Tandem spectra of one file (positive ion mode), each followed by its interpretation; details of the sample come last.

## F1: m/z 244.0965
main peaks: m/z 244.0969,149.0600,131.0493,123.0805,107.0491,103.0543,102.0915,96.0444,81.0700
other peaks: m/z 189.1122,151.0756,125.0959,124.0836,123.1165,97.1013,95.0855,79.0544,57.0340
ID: Fragments: 131.0493 C9H7O+, 103.0543 C8H7+, 96.0444 C5H6NO+. [M]+ of C14H14NO3; best candidate, uncertain: 2-(3-hydroxypyridin-1-ium-1-yl)-3-phenylpropanoate, O=C(O)C(Cc1ccccc1)[n+]1cccc(O)c1. (p = 0.64). tR 134 s.
Candidates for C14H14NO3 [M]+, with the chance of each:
64% 2-(3-hydroxypyridin-1-ium-1-yl)-3-phenylpropanoate, O=C(O)C(Cc1ccccc1)[n+]1cccc(O)c1
36% not listed

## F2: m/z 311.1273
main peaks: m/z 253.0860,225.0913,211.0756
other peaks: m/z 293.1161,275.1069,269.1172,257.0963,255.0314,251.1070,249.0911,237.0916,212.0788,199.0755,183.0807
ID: Fragments: 275.1069 C19H15O2+, 253.0860 C16H13O3+, 225.0913 C15H13O2+, 211.0756 C14H11O2+. C19H19O4+; most likely C19H18O4 as [M+H]+. No structure assigned. (p = 0.80). tR 136 s.
Candidates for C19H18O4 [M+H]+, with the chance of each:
11% O=C1CCc2ccc(O)c(c2)-c2cc(ccc2O)CCC(=O)C1 (in silico)
6% O=C1C=CC(O)Cc2ccc(O)c(c2)-c2cc(ccc2O)CC1
83% not listed

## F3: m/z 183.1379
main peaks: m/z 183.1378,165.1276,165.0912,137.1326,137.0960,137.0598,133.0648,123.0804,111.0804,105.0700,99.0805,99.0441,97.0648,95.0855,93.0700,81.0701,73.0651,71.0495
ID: Precursor loses H2O to 165.1276, CH2O2 to 137.1326, C2H6O to 137.0960. Assigned ions: 97.0648 C6H9O+, 71.0495 C4H7O+. C11H19O2+; most likely C11H18O2 as [M+H]+. No structure assigned. (p = 0.81). tR 136 s.

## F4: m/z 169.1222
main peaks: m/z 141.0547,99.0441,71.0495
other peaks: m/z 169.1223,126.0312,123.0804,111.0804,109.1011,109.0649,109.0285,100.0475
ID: Fragment formulas: 99.0441 C5H7O2+, 71.0495 C4H7O+. C10H17O2+; most likely C10H16O2 as [M+H]+. No structure assigned. (p = 0.86). tR 137 s.

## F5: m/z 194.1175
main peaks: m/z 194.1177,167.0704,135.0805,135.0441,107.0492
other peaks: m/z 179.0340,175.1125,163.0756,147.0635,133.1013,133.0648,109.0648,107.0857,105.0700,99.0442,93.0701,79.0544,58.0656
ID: Precursor loses CH5N to 163.0756, C3H9N to 135.0441. Assigned ions: 135.0805 C9H11O+, 135.0441 C8H7O2+. C11H16NO2+; most likely C11H15NO2 as [M+H]+. No structure assigned. (p = 0.85). tR 137 s.
Candidates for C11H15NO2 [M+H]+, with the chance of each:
17% 3,4-Methylenedioxy-N-methylamphetamine (MDMA), CNC(C)Cc1ccc2c(c1)OCO2
83% not listed

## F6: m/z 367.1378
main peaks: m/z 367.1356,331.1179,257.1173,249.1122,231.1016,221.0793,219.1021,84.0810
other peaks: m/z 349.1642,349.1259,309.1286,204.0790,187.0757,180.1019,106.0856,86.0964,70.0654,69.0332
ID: Precursor loses 2 H2O to 331.1179, C6H10O4 to 221.0793, C6H12O6 to 187.0757. Small ions: 106.0856 C4H12NO2+, 86.0964 C5H12N+, 84.0810 C5H10N+, 70.0654 C4H8N+. Commonly read as 86.0964 (leucine or isoleucine immonium), 84.0810 (lysine or pipecolate immonium), 70.0654 (proline immonium), though other structures fit. No confident formula. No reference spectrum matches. tR 139 s.

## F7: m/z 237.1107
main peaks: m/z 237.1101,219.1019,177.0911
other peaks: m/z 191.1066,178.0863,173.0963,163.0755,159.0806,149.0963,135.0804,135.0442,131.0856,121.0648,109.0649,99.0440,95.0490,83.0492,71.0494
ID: Precursor loses CH2O2 to 191.1066, C2H4O2 to 177.0911. Small ions: 149.0963 C10H13O+, 131.0856 C10H11+, 121.0648 C8H9O+, 109.0649 C7H9O+, 71.0494 C4H7O+. No confident formula. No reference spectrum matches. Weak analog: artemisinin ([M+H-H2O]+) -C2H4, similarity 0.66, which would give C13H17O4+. tR 140 s.

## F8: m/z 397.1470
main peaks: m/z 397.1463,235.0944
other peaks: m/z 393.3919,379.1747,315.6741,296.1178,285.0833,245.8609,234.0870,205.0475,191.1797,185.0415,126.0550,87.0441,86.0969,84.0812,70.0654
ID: Precursor loses C6H10O5 to 235.0944. Small ions: 126.0550 C6H8NO2+, 87.0441 C4H7O2+, 86.0969 C5H12N+, 84.0812 C5H10N+, 70.0654 C4H8N+. Commonly read as 86.0969 (leucine or isoleucine immonium), 84.0812 (lysine or pipecolate immonium), 70.0654 (proline immonium), though other structures fit. No confident formula. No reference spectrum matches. tR 140 s.

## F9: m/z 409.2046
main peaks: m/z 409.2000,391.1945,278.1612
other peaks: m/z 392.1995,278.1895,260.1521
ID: Precursor loses H2O to 391.1945. No confident formula. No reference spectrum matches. tR 141 s.

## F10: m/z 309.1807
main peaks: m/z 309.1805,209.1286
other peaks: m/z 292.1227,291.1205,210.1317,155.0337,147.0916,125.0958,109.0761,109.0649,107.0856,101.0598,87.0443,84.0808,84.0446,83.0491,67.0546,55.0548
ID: Fragments: 209.1286 C11H17N2O2+, 101.0598 C5H9O2+. Ion formula probably C16H25N2O4+. (p = 0.58). tR 141 s.

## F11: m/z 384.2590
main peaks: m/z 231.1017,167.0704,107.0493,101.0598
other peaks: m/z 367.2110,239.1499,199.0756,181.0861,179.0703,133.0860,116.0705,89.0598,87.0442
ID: Ion formula probably C17H38NO8+. Another ion of the same compound would help confirm this. (p = 0.71). tR 141 s.

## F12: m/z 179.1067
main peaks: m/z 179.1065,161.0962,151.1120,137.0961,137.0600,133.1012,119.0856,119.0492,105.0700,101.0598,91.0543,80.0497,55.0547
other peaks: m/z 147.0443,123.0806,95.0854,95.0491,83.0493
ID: Precursor loses H2O to 161.0962, CH2O2 to 133.1012, C2H4O2 to 119.0856, C6H6 to 101.0598. Fragments: 161.0962 C11H13O+, 133.1012 C10H13+, 119.0856 C9H11+, 105.0700 C8H9+, 101.0598 C5H9O2+, 91.0543 C7H7+. C11H15O2+; most likely C11H14O2 as [M+H]+. No structure assigned. (p = 0.73). tR 142 s.
Candidates, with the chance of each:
19% Loliolide, CC1(C)CC(O)CC2(C)OC(=O)C=C12 as [M+H-H2O]+
4% 4a,7-dimethyl-6,8a-dihydro-5H-chromen-2-one, CC1=CC2OC(=O)C=CC2(C)CC1 as [M+H]+
77% not listed

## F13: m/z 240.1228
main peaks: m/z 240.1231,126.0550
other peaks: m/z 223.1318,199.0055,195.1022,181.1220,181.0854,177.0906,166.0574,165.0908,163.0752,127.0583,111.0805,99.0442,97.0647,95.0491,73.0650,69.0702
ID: Assigned ions: 126.0550 C6H8NO2+, 99.0442 C5H7O2+, 69.0702 C5H9+. C12H18NO4+; most likely C12H17NO4 as [M+H]+. No structure assigned. (p = 0.74). tR 143 s.
Candidates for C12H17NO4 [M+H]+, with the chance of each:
19% 6-(3-hydroxy-2-methyl-4-oxo-1-pyridinyl)hexanoic acid, Cc1c(O)c(=O)ccn1CCCCCC(=O)O
3% 6-(4-hydroxy-2-methyl-6-oxo-1-pyridinyl)hexanoic acid, Cc1cc(O)cc(=O)n1CCCCCC(=O)O
78% not listed

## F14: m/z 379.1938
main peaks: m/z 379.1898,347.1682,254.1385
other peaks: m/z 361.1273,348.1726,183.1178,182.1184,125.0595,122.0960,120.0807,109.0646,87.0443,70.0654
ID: Precursor loses CH4O to 347.1682. Small ions: 70.0654 C4H8N+. No confident formula. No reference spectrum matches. tR 143 s.

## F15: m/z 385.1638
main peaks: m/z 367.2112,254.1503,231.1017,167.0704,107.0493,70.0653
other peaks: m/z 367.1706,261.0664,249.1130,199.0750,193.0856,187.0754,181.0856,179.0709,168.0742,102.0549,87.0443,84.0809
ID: Small ions: 107.0493 C7H7O+, 102.0549 C4H8NO2+, 87.0443 C4H7O2+, 70.0653 C4H8N+. No confident formula. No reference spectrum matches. tR 143 s.

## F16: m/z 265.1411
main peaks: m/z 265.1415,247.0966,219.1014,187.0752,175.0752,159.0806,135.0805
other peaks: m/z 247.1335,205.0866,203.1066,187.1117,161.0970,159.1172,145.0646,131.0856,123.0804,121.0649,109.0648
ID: C13H22NaO4+; most likely C13H22O4 as [M+Na]+. No structure assigned. Another ion of the same compound would help confirm this. (p = 0.85). tR 144 s.

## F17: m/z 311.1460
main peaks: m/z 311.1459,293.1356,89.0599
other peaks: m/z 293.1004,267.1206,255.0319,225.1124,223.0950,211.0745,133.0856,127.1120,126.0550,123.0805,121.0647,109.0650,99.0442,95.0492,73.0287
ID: Precursor loses H2O to 293.1356. Small ions: 127.1120 C8H15O+, 123.0805 C8H11O+, 109.0650 C7H9O+, 89.0599 C4H9O2+, 73.0287 C3H5O2+. Commonly read as 89.0599 (polyethylene glycol unit), though other structures fit. No confident formula. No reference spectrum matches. tR 145 s.

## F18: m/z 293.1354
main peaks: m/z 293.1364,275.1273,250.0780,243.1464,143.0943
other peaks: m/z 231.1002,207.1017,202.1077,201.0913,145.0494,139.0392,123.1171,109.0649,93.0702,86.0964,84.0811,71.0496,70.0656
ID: Small ions: 139.0392 C7H7O3+, 123.1171 C9H15+, 93.0702 C7H9+, 86.0964 C5H12N+, 70.0656 C4H8N+. Commonly read as 86.0964 (leucine or isoleucine immonium), 70.0656 (proline immonium), though other structures fit. No confident formula. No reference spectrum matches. tR 145 s.

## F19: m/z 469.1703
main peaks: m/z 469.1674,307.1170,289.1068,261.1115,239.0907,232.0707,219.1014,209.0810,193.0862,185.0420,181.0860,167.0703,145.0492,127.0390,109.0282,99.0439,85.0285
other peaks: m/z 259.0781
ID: Precursor loses C6H10O5 to 307.1170, C6H12O6 to 289.1068. Ion formula probably C20H30NaO11+. This scan alone may not settle the call. (p = 0.71). tR 145 s.
Candidates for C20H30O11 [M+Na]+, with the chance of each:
37% COc1cc(C=CCO)cc(OC)c1OC(CO)COC1OC(CO)C(O)C(O)C1O
63% not listed

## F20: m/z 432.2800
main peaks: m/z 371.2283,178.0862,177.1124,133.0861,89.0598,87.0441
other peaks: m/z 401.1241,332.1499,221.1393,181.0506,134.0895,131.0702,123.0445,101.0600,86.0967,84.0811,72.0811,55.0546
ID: Likely Nonaethylene glycol, OCCOCCOCCOCCOCCOCCOCCOCCOCCO (C18H38O10, [M+NH4]+). Likely class: Organooxygen compounds. (p = 0.84). tR 147 s.
Candidates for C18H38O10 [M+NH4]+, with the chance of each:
84% Nonaethylene glycol, OCCOCCOCCOCCOCCOCCOCCOCCOCCO
16% not listed

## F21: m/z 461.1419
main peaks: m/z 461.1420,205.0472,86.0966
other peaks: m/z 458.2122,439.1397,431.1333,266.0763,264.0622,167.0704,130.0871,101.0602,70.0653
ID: Small ions: 130.0871 C6H12NO2+, 101.0602 C5H9O2+, 86.0966 C5H12N+, 70.0653 C4H8N+. Commonly read as 86.0966 (leucine or isoleucine immonium), though other structures fit. No confident formula. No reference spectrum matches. tR 147 s.

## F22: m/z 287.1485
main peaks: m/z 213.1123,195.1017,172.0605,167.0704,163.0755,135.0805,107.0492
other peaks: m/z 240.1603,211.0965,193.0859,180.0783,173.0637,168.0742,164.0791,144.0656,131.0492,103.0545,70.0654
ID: Main product ions: 213.1123 C11H17O4+, 195.1017 C11H15O3+, 167.0704 C9H11O3+, 107.0492 C7H7O+. [M+H]+ of C14H22O6; best candidate, uncertain: COc1cc(CCCO)cc(OC)c1OC(CO)CO. Likely class: Benzene and substituted derivatives. (p = 0.66). tR 147 s.
Candidates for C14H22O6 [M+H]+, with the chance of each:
66% COc1cc(CCCO)cc(OC)c1OC(CO)CO
34% not listed

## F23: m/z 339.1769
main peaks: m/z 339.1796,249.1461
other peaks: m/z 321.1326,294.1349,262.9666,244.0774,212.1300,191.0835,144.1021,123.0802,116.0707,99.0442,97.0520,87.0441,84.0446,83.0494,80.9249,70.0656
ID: Small ions: 144.1021 C7H14NO2+, 116.0707 C5H10NO2+, 99.0442 C5H7O2+, 87.0441 C4H7O2+, 84.0446 C4H6NO+. Commonly read as 84.0446 (glutamate or glutamine fragment), though other structures fit. No confident formula. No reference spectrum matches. tR 148 s.

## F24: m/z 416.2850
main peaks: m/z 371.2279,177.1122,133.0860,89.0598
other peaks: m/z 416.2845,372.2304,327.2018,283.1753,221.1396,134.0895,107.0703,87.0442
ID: Precursor loses C2H7N to 371.2279. Main product ions: 371.2279 C16H35O9+, 177.1122 C8H17O4+, 133.0860 C6H13O3+, 89.0598 C4H9O2+. C18H42NO9+; most likely C18H38O9 as [M+NH4]+. No structure assigned. Likely class: Organooxygen compounds. (p = 0.84). tR 148 s.
Candidates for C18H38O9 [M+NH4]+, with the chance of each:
41% 3,6,9,12,15,18,21,24-octaoxahexacosan-1-ol, CCOCCOCCOCCOCCOCCOCCOCCOCCO
59% not listed

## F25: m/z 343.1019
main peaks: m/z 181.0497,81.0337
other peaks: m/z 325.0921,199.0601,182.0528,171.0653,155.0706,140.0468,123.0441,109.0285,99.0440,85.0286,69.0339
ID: Precursor loses C6H10O5 to 181.0497. Main product ions: 325.0921 C15H17O8+, 181.0497 C9H9O4+, 109.0285 C6H5O2+, 81.0337 C5H5O+. Tentatively COc1cc(C(=O)OCC2OC(O)C(O)C(O)C2O)cc(OC)c1O or a related isomer (C15H20O10, [M+H-H2O]+). Likely class: Tannins. (p = 0.52). tR 148 s.
Candidates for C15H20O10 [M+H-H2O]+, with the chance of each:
41% COc1cc(C(=O)OCC2OC(O)C(O)C(O)C2O)cc(OC)c1O
5% Benzoic acid + 1O, 2MeO, O-Hex, COc1cc(C(=O)OC2OC(CO)C(O)C(O)C2O)cc(OC)c1O
54% not listed

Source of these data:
Species: Homo sapiens
MS platform: Q Exactive
Preparation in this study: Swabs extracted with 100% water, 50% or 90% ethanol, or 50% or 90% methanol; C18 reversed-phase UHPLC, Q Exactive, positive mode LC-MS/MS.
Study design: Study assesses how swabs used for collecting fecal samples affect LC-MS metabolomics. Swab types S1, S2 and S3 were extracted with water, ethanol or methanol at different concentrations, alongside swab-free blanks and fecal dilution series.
This injection: extract: 50% methanol; swab type: S2; material: feces; method: C18 RP-UHPLC Q Exactive positive
Data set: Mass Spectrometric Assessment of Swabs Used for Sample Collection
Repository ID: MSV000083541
